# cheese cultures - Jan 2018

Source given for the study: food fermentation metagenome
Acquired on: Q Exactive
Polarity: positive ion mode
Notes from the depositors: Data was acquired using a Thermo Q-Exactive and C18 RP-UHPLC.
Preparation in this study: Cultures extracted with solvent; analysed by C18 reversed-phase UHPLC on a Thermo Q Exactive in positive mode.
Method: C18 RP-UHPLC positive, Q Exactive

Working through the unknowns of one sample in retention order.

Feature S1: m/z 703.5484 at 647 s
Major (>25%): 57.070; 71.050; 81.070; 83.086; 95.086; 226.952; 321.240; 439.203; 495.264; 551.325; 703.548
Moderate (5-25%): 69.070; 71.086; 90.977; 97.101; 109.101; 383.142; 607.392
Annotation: Tentative composition C41H76NaO7+. Another ion of the same compound would help confirm this.
Annotated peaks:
703.548 = precursor
321.240 = C18H34NaO3+
109.101 = C8H13+
97.101 = C7H13+
95.086 = C7H11+
83.086 = C6H11+
81.070 = C6H9+
71.086 = C5H11+
71.050 = C4H7O+
69.070 = C5H9+
57.070 = C4H9+

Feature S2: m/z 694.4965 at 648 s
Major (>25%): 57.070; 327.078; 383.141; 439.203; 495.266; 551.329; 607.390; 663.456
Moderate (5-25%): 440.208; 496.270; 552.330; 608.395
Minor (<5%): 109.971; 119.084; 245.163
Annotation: Tentative formulas, best first: C43H69NO4P+ (79% of fragment height). Precursor loses CH5N to 663.456. Small ions: 57.070 C4H9+.

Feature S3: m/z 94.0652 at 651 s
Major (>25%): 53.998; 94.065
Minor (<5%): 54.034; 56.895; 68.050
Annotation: Tentative composition C6H8N+.

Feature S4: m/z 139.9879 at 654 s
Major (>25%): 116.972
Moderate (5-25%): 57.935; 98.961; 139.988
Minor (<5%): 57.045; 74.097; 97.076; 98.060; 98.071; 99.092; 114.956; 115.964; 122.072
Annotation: Probably not a sample metabolite as such: nickel adduct ion, NiC4H6N2+.

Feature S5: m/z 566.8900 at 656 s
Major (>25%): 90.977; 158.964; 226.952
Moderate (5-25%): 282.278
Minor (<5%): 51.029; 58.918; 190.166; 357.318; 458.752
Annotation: Likely inorganic or metal-containing ion.

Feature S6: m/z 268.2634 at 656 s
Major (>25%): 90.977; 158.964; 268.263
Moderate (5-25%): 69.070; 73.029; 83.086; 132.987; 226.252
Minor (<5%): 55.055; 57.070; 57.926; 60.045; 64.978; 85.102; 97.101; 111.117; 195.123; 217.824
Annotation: Tentative composition C17H34NO+. This spectrum alone may not be enough to confirm it. Much of the strong signal is not assigned to this ion.

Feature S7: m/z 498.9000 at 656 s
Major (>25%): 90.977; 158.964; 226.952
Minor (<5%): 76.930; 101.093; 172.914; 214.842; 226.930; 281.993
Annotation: Probably not a sample metabolite as such: salt cluster ion, C7H3O10F6Na6+.

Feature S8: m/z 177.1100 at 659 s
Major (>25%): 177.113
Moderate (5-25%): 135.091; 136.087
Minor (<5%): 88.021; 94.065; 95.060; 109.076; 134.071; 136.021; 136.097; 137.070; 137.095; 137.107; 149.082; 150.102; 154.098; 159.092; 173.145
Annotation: Small ions: 109.076 C6H9N2+, 95.060 C5H7N2+, 94.065 C6H8N+.

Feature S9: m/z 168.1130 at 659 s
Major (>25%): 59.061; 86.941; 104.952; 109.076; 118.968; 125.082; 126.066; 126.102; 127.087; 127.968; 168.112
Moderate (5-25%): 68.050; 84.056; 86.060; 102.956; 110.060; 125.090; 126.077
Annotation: Ion formula C8H14N3O+; adduct and structure open. Another ion of the same compound would help confirm this.

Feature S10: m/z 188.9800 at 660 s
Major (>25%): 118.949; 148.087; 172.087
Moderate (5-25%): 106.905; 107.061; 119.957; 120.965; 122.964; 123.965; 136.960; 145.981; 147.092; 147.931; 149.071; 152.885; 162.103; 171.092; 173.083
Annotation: Unknown.

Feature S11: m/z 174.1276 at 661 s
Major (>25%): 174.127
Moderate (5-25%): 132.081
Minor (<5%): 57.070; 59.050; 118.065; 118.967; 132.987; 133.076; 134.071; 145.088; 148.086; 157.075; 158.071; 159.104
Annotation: [M+H]+ of C12H15N; best candidate, uncertain: 2,2,4-Trimethyl-1,2-dihydroquinoline, CC1=CC(C)(C)Nc2ccccc21.
Structure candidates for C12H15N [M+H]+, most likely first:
2,2,4-Trimethyl-1,2-dihydroquinoline, CC1=CC(C)(C)Nc2ccccc21 (0.61)
other (0.39)
Annotated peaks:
174.127 = precursor
159.104 = C11H13N+•
145.088 = C10H11N+•
132.081 = C9H10N+
118.065 = C8H8N+
57.070 = C4H9+

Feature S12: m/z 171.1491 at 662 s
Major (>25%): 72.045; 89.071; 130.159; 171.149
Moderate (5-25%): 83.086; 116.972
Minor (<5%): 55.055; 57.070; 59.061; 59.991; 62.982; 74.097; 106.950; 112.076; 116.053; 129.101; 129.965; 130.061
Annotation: [M+H]+ of C9H18N2O; best candidate, uncertain: 3-Cyclohexyl-1,1-dimethylurea, CN(C)C(=O)NC1CCCCC1.
Structure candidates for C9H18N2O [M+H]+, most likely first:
3-Cyclohexyl-1,1-dimethylurea, CN(C)C(=O)NC1CCCCC1 (0.54)
other (0.46)
Annotated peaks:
171.149 = precursor
89.071 = C3H9N2O+
83.086 = C6H11+
72.045 = C3H6NO+
57.070 = C4H9+

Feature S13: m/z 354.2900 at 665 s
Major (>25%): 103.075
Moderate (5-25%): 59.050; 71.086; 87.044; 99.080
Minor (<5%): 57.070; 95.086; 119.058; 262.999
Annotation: Small ions: 103.075 C5H11O2+, 87.044 C4H7O2+, 71.086 C5H11+, 59.050 C3H7O+.

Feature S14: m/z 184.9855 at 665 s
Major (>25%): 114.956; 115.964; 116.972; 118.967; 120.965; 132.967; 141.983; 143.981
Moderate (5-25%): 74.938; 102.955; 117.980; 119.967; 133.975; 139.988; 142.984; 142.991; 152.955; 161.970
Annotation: Likely inorganic or metal-containing ion.

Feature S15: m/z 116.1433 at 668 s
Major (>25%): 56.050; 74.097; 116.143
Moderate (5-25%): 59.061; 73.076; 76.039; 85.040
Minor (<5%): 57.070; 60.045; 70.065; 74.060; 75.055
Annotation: Likely formula C7H17N ([M+H]+, ion C7H18N+).
